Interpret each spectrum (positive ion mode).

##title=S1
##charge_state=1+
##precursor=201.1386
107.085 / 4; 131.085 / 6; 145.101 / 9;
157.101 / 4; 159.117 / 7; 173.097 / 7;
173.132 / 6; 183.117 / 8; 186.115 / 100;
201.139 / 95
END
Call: Likely formula C13H16N2 ([M+H]+, ion C13H17N2+). Confidence 0.76. It comes off at 9.7 min.
Peak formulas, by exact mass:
131.085 = C10H11+
145.101 = C11H13+
157.101 = C12H13+
159.117 = C12H15+
186.115 = C12H14N2+•
201.139 = C13H17N2+ (precursor)

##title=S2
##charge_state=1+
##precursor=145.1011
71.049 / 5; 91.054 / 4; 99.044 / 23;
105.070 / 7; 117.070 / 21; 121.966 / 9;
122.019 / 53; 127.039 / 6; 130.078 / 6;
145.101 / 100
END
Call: Ion formula C11H13+; adduct and structure open. It comes off at 9.7 min.

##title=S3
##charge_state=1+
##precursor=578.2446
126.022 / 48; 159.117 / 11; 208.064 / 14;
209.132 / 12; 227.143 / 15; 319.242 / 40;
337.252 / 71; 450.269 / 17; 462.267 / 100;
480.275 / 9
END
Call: Ion formula C26H44NO9S2+; adduct and structure open. Class: Steroids and steroid derivatives. Confidence 1.00. It comes off at 9.2 min.
Peak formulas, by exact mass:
126.022 = C2H8NO3S+
159.117 = C12H15+
208.064 = C7H14NO4S+
209.132 = C16H17+
227.143 = C16H19O+
319.242 = C24H31+
337.252 = C24H33O+

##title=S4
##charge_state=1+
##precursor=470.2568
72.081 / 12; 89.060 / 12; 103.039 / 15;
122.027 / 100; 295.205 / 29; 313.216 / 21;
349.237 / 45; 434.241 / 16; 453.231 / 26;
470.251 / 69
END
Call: Ranked ion formulas (unconfirmed): C24H40NO6S+ (80% of fragment height). Assuming C24H40NO6S+: peaks explained: 453.231 C24H37O6S+, 349.237 C21H33O4+, 313.216 C21H29O2+, 295.205 C21H27O+, 122.027 C3H8NO2S+, 103.039 C4H7O3+, 72.081 C4H10N+. Neutral losses: NH3 to 453.231. It comes off at 9.3 min.

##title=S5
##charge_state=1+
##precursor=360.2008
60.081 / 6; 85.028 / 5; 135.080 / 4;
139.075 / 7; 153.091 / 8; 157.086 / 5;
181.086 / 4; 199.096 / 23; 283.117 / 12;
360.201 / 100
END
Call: Tentatively the lipid CAR 10:2;O3 (C17H29NO7, [M+H]+). Confidence 0.52. It comes off at 9.3 min.
Peak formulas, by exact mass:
60.081 = C3H10N+
85.028 = C4H5O2+
135.080 = C9H11O+
139.075 = C8H11O2+
153.091 = C9H13O2+
157.086 = C8H13O3+
181.086 = C10H13O3+
199.096 = C10H15O4+
283.117 = C14H19O6+
360.201 = C17H30NO7+ (precursor)

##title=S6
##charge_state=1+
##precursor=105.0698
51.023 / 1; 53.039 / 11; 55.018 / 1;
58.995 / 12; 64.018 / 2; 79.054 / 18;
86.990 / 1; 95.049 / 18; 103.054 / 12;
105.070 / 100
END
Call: Ion formula C8H9+; adduct and structure open. It comes off at 9.4 min.

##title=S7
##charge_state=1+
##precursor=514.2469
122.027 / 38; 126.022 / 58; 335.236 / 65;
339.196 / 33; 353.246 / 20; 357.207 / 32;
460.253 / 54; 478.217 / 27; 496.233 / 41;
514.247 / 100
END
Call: Not annotated. It comes off at 9.0 min.

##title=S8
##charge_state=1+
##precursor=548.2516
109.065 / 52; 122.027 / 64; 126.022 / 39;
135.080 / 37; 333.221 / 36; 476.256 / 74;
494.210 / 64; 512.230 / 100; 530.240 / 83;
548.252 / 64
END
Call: Likely formula C25H41NO10S ([M+H]+, ion C25H42NO10S+). Confidence 0.76. It comes off at 9.0 min.
Peak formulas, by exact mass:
109.065 = C7H9O+
122.027 = C3H8NO2S+
126.022 = C2H8NO3S+
135.080 = C9H11O+
333.221 = C24H29O+
512.230 = C25H38NO8S+
530.240 = C25H40NO9S+
548.252 = C25H42NO10S+ (precursor)

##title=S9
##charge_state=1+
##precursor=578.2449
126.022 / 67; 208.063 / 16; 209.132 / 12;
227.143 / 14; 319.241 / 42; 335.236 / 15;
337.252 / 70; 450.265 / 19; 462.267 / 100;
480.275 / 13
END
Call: Ion formula C26H44NO9S2+; adduct and structure open. Confidence 1.00. It comes off at 9.4 min.
Peak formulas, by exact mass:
126.022 = C2H8NO3S+
208.063 = C7H14NO4S+
209.132 = C16H17+
227.143 = C16H19O+
319.241 = C24H31+
335.236 = C24H31O+
337.252 = C24H33O+

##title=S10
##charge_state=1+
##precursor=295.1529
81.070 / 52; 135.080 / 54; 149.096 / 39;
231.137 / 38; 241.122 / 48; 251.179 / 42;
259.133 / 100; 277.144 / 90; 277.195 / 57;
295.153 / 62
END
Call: Neutral losses: 2 H2O to 259.133, 3 H2O to 241.122, CH2O2 + H2O to 231.137, C6H10O4 to 149.096. Fragments with one fitting formula: 149.096 C10H13O+, 135.080 C9H11O+, 81.070 C6H9+. It comes off at 9.2 min.

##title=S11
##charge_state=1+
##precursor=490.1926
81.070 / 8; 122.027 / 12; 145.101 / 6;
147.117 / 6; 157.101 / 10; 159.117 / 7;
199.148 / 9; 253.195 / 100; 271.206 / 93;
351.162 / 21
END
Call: Ranked ion formulas (unconfirmed): C22H36NO7S2+ (97% of fragment height). Fragments with one fitting formula: 159.117 C12H15+, 157.101 C12H13+, 147.117 C11H15+, 145.101 C11H13+, 81.070 C6H9+. It comes off at 9.2 min.

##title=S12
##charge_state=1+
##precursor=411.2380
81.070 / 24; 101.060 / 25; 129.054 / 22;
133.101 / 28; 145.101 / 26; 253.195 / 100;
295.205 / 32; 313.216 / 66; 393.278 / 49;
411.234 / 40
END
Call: Fragments with one fitting formula: 145.101 C11H13+, 133.101 C10H13+, 129.054 C6H9O3+, 101.060 C5H9O2+, 81.070 C6H9+. It comes off at 9.6 min.

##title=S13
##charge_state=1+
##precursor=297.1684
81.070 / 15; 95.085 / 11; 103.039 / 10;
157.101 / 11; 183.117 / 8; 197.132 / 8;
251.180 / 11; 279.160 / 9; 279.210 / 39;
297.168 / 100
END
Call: Tentative composition C16H25O5+. This scan alone may not settle the call. Confidence 0.80. It comes off at 9.5 min.
Peak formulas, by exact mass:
81.070 = C6H9+
95.085 = C7H11+
103.039 = C4H7O3+
157.101 = C12H13+
183.117 = C14H15+
197.132 = C15H17+
297.168 = C16H25O5+ (precursor)

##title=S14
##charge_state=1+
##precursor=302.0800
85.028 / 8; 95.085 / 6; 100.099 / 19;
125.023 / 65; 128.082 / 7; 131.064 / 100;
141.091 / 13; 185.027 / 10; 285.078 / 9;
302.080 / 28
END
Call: [M+H]+ of C11H15N3O5S, probably CNC(=C[N+](=O)[O-])NCCSCc1ccc(C(=O)O)o1. Confidence 0.74. It comes off at 9.3 min.
Possible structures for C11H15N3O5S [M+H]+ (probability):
CNC(=C[N+](=O)[O-])NCCSCc1ccc(C(=O)O)o1 (0.74)
none of these (0.26)
Peak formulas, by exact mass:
85.028 = C4H5O2+
95.085 = C7H11+
125.023 = C6H5O3+
128.082 = C5H10N3O+
131.064 = C5H11N2S+
141.091 = C8H13O2+
185.027 = C8H9O3S+
302.080 = C11H16N3O5S+ (precursor)

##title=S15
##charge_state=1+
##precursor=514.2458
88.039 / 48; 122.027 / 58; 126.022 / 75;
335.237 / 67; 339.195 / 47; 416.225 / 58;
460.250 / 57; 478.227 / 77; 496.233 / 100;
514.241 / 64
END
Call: Fragments with one fitting formula: 88.039 C3H6NO2+. It comes off at 9.6 min.

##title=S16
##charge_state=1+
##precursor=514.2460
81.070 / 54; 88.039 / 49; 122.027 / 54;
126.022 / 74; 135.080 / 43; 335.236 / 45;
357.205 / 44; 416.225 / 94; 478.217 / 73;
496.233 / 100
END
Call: Fragments with one fitting formula: 135.080 C9H11O+, 88.039 C3H6NO2+, 81.070 C6H9+. It comes off at 9.4 min.

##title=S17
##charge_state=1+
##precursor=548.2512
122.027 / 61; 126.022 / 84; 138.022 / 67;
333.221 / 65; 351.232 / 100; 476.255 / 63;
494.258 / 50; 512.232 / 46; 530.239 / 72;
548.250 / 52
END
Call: Likely formula C25H41NO10S ([M+H]+, ion C25H42NO10S+). This scan alone may not settle the call. Confidence 0.72. It comes off at 9.2 min.
Peak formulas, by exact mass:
122.027 = C3H8NO2S+
126.022 = C2H8NO3S+
138.022 = C3H8NO3S+
333.221 = C24H29O+
351.232 = C24H31O2+
512.232 = C25H38NO8S+
548.250 = C25H42NO10S+ (precursor)

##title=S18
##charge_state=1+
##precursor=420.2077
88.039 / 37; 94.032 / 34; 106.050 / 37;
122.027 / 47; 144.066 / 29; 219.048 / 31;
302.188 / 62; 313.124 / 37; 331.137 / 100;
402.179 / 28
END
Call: Fragments with one fitting formula: 144.066 C6H10NO3+, 106.050 C3H8NO3+, 88.039 C3H6NO2+. It comes off at 9.6 min.

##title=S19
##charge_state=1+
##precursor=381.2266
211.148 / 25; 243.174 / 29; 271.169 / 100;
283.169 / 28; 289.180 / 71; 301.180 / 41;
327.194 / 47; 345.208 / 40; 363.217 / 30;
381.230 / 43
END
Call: Tentative composition C21H33O6+. Confidence 0.66. It comes off at 9.3 min.
Peak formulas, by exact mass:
243.174 = C17H23O+
271.169 = C18H23O2+
283.169 = C19H23O2+
289.180 = C18H25O3+
301.180 = C19H25O3+
327.194 = C21H27O3+
363.217 = C21H31O5+
381.230 = C21H33O6+ (precursor)

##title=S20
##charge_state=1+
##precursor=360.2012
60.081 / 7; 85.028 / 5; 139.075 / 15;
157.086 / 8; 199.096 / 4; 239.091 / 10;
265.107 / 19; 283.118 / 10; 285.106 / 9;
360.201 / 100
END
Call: Likely formula C17H29NO7 ([M+H]+, ion C17H30NO7+). Class: Fatty Acyls. Confidence 0.88. It comes off at 9.1 min.
Peak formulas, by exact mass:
60.081 = C3H10N+
85.028 = C4H5O2+
139.075 = C8H11O2+
157.086 = C8H13O3+
199.096 = C10H15O4+
265.107 = C14H17O5+
283.118 = C14H19O6+
360.201 = C17H30NO7+ (precursor)

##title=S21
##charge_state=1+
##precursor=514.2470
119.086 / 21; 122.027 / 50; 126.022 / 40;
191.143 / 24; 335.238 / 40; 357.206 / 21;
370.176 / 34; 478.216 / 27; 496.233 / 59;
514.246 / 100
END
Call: Fragments with one fitting formula: 119.086 C9H11+. It comes off at 9.2 min.

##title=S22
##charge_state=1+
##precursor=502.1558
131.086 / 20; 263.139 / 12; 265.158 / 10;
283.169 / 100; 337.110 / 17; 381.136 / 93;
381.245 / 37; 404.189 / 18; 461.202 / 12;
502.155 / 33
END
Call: Likely formula C22H31NO8S2 ([M+H]+, ion C22H32NO8S2+). This scan alone may not settle the call. Confidence 0.76. It comes off at 9.1 min.
Peak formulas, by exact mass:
131.086 = C10H11+
265.158 = C19H21O+
283.169 = C19H23O2+
337.110 = C17H21O5S+
381.136 = C19H25O6S+
404.189 = C22H30NO4S+
502.155 = C22H32NO8S2+ (precursor)

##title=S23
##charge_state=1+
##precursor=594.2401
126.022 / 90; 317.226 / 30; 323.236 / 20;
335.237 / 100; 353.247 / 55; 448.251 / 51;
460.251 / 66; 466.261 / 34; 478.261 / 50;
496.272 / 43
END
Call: Likely formula C26H43NO10S2 ([M+H]+, ion C26H44NO10S2+). Confidence 0.78. It comes off at 9.5 min.
Peak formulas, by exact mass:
126.022 = C2H8NO3S+
317.226 = C24H29+
323.236 = C23H31O+
335.237 = C24H31O+
353.247 = C24H33O2+
448.251 = C25H38NO4S+
466.261 = C25H40NO5S+
496.272 = C26H42NO6S+

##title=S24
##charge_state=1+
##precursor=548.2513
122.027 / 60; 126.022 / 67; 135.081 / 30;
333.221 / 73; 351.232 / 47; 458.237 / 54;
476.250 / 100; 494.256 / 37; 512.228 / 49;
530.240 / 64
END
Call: Neutral losses: H2O to 530.240. Fragments with one fitting formula: 135.081 C9H11O+. It comes off at 9.6 min.

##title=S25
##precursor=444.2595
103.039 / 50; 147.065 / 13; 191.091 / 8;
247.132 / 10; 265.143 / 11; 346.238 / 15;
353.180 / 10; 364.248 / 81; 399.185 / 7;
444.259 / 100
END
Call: Tentative composition C22H38NO8+. This scan alone may not settle the call. Confidence 0.73. It comes off at 9.2 min.
Peak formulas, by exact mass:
103.039 = C4H7O3+
147.065 = C6H11O4+
191.091 = C8H15O5+
265.143 = C15H21O4+
346.238 = C21H32NO3+
364.248 = C21H34NO4+
444.259 = C22H38NO8+ (precursor)

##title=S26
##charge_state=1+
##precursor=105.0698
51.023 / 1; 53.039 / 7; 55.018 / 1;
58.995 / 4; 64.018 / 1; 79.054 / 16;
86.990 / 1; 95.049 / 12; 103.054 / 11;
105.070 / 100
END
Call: Ion formula C8H9+; adduct and structure open. It comes off at 9.7 min.

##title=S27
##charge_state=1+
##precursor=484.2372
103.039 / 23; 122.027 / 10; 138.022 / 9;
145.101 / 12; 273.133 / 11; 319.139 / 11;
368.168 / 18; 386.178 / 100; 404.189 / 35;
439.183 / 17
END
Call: Ranked ion formulas (unconfirmed): C24H38NO7S+ (87% of fragment height). Fragments with one fitting formula: 145.101 C11H13+, 103.039 C4H7O3+. It comes off at 9.2 min.

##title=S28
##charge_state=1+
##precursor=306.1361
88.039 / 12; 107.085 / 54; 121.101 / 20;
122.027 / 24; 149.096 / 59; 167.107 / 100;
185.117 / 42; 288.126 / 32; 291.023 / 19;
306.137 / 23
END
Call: Likely formula C13H23NO5S ([M+H]+, ion C13H24NO5S+). Confidence 0.73. It comes off at 9.1 min.
Peak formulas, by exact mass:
88.039 = C3H6NO2+
107.085 = C8H11+
121.101 = C9H13+
122.027 = C3H8NO2S+
149.096 = C10H13O+
167.107 = C10H15O2+
185.117 = C10H17O3+
288.126 = C13H22NO4S+
306.137 = C13H24NO5S+ (precursor)

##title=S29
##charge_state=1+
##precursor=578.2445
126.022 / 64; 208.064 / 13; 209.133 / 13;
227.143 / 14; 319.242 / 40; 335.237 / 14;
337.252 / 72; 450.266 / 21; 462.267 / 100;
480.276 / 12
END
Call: Ion formula C26H44NO9S2+; adduct and structure open. Confidence 1.00. It comes off at 9.3 min.
Peak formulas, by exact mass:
126.022 = C2H8NO3S+
208.064 = C7H14NO4S+
209.133 = C16H17+
227.143 = C16H19O+
319.242 = C24H31+
335.237 = C24H31O+
337.252 = C24H33O+
450.266 = C25H40NO4S+
480.276 = C26H42NO5S+

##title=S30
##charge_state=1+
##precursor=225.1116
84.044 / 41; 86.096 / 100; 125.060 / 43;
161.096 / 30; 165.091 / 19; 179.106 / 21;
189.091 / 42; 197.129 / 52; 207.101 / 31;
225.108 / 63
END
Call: Neutral losses: H2O to 207.101, 2 H2O to 189.091, CH2O2 to 179.106, CH2O2 + H2O to 161.096. Fragments with one fitting formula: 165.091 C10H13O2+, 125.060 C7H9O2+, 86.096 C5H12N+. Often a marker: 86.096 (leucine or isoleucine immonium); isomers are possible. It comes off at 9.5 min.

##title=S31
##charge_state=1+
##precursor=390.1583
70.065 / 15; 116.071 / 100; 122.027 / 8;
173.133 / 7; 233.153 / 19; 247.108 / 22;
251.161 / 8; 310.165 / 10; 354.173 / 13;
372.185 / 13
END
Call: Fragments with one fitting formula: 173.133 C13H17+, 116.071 C5H10NO2+, 70.065 C4H8N+. It comes off at 9.0 min.

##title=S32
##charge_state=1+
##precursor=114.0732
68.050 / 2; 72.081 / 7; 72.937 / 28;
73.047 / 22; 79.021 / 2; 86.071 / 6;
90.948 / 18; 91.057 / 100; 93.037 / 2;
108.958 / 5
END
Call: Unassigned. It comes off at 9.6 min.

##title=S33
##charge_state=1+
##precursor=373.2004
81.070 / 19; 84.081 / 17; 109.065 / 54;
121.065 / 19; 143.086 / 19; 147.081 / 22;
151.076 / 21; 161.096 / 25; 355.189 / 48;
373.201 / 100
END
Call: Neutral losses: H2O to 355.189. Fragments with one fitting formula: 151.076 C9H11O2+, 143.086 C11H11+, 121.065 C8H9O+, 109.065 C7H9O+, 84.081 C5H10N+, 81.070 C6H9+. Often a marker: 84.081 (lysine or pipecolate immonium); isomers are possible. It comes off at 9.3 min.

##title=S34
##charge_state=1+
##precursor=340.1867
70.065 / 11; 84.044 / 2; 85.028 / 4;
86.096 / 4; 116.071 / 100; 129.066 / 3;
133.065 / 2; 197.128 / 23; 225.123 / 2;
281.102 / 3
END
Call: Tentatively CCC(C)C(NC(=O)C1CCC(=O)N1)C(=O)N1CCCC1C(=O)O or a related isomer (C16H25N3O5, [M+H]+). Confidence 0.60. It comes off at 9.7 min.
Possible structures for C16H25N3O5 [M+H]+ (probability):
CCC(C)C(NC(=O)C1CCC(=O)N1)C(=O)N1CCCC1C(=O)O (0.60)
CC(C)CC(NC(=O)C1CCC(=O)N1)C(=O)N1CCCC1C(=O)O (0.11)
none of these (0.29)
Peak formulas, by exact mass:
70.065 = C4H8N+
86.096 = C5H12N+
116.071 = C5H10NO2+
197.128 = C10H17N2O2+

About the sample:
Organism: Homo sapiens
Preparation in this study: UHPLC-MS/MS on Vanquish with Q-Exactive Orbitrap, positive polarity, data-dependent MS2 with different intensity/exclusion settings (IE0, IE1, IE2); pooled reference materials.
Run details: material: meconium; method: LC-MS/MS positive, data-dependent MS2 setting IE1
Dataset: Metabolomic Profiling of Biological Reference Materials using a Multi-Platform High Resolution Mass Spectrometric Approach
